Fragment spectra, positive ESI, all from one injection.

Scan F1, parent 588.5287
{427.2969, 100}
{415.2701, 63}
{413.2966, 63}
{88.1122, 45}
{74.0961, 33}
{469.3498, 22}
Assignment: Best ion formula, uncertain: C36H71NNaO3+. Another ion of the same compound would help confirm this. Eluted at 452 s.

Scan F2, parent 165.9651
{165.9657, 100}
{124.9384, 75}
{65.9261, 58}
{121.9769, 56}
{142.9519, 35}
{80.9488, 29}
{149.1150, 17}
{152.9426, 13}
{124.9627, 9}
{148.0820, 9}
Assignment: Likely inorganic or metal-containing ion. Eluted at 454 s.

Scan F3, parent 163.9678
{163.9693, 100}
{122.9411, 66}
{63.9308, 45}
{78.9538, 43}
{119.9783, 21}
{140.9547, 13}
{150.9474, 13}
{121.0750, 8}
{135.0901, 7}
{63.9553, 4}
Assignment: Likely inorganic or metal-containing ion. Eluted at 476 s.

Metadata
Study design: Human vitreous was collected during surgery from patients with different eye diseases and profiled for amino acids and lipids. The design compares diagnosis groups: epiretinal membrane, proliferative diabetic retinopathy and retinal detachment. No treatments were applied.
Method: positive mode
Material: lipid standards
Run type: standard
Data set: Metabolomics Workbench ST000699 - GNPS - Human vitreous amino acid & lipid analysis
